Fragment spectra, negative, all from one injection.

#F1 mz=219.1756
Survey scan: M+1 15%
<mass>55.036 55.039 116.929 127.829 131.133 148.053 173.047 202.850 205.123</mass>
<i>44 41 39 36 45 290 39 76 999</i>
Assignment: Tentative composition C15H23O-. Some main peaks are unassigned, so the spectrum may be mixed. RT 1.0 min. Energy setting: 40.

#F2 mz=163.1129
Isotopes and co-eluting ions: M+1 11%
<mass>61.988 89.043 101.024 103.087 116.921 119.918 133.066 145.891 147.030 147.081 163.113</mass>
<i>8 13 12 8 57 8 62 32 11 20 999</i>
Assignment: Ion formula C11H15O-; adduct and structure open. RT 0.9 min. Energy setting: 40.

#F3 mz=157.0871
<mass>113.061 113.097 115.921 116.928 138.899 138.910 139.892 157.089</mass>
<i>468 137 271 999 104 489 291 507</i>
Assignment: Likely formula C8H14O3 ([M-H]-, ion C8H13O3-). The spectrum may be mixed. RT 0.8 min. Energy setting: 40.

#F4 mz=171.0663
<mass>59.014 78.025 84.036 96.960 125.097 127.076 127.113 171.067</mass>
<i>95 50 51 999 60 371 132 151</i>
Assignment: Ion formula C8H11O4-; adduct and structure open. The spectrum may be mixed. RT 0.9 min. Energy setting: 40.

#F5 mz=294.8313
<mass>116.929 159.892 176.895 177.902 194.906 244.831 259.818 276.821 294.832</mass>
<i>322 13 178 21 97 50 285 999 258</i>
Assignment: Reads as inorganic or metal-containing ion. RT 0.9 min. Energy setting: 40.

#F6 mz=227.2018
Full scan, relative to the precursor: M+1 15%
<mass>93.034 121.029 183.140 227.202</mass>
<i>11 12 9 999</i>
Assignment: Ion formula C14H27O2-; adduct and structure open. RT 0.9 min. Energy setting: 40.

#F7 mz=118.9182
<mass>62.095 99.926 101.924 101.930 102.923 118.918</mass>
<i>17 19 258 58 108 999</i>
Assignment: Reads as inorganic or metal-containing ion. The spectrum may be mixed. RT 0.9 min. Energy setting: 40.

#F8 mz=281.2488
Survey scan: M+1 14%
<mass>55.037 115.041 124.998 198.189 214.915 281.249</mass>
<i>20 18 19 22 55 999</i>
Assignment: Tentative composition C18H33O2-. RT 1.0 min. Energy setting: 40.

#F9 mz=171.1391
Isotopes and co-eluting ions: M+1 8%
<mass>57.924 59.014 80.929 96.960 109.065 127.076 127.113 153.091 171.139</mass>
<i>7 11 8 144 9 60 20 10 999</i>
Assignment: Likely formula C10H20O2 ([M-H]-, ion C10H19O2-). RT 0.9 min. Energy setting: 40.

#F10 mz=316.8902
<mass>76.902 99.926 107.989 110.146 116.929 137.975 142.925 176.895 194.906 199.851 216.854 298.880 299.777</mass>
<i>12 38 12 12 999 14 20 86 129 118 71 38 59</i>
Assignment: Reads as inorganic or metal-containing ion. The spectrum may be mixed. RT 0.9 min. Energy setting: 40.

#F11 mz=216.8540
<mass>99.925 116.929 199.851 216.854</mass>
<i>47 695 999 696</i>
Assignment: Reads as inorganic or metal-containing ion. RT 0.9 min. Energy setting: 40.

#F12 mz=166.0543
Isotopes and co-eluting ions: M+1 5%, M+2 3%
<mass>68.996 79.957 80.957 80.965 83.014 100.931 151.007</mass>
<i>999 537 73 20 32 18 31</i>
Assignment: Tentative composition C5H12NO3S-. This scan alone may not settle the call. Some main peaks are unassigned, so the spectrum may be mixed. RT 1.0 min. Energy setting: 40.

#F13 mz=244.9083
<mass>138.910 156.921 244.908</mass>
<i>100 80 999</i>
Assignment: Tentative composition C8Cl3N2O-. This scan alone may not settle the call. RT 0.9 min. Energy setting: 40.

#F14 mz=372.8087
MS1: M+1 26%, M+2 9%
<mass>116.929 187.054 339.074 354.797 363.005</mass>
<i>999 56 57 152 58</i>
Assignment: Reads as inorganic or metal-containing ion. RT 0.9 min. Energy setting: 40.

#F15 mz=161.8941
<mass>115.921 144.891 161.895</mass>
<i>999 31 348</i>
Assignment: Reads as inorganic or metal-containing ion. The spectrum may be mixed. RT 0.9 min. Energy setting: 40.

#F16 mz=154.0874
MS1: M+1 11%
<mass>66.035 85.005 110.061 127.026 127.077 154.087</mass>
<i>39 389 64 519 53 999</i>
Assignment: Precursor loses HCN to 127.077. RT 0.9 min. Energy setting: 40.

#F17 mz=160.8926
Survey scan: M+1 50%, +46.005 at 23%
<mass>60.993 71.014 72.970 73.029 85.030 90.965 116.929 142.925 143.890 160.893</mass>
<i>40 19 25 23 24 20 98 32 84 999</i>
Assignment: No annotation. RT 0.9 min. Energy setting: 40.

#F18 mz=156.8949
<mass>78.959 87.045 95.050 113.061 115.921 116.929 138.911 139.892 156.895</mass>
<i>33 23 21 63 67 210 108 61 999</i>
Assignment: Reads as inorganic or metal-containing ion. The spectrum may be mixed. RT 0.9 min. Energy setting: 40.

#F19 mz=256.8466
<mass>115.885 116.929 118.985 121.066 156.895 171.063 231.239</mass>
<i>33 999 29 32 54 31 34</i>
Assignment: Reads as inorganic or metal-containing ion. RT 0.9 min. Energy setting: 40.

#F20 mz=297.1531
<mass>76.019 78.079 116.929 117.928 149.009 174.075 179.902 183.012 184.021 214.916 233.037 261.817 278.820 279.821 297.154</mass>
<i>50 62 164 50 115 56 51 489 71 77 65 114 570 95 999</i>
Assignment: Ion formula C16H25O3S-; adduct and structure open. This scan alone may not settle the call. The spectrum may be mixed. RT 0.9 min. Energy setting: 40.

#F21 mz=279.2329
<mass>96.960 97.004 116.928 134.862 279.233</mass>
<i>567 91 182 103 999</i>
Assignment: Tentative composition C18H31O2-. The spectrum may be mixed. RT 0.9 min. Energy setting: 40.

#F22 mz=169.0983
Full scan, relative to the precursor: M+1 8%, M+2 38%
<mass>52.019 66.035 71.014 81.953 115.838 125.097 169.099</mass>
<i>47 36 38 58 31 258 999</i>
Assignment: Ion formula C8H13N2O2-; adduct and structure open. RT 0.9 min. Energy setting: 40.

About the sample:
Instrument: Thermo Q Exactive HF-X Orbitrap
Run details: run type: pooled QC; method: negative ion data-dependent MS/MS; material: Blood (serum); chromatography: HILIC; SeQuant ZIC- pHILIC (150 x 2.1mm,5um)
Project: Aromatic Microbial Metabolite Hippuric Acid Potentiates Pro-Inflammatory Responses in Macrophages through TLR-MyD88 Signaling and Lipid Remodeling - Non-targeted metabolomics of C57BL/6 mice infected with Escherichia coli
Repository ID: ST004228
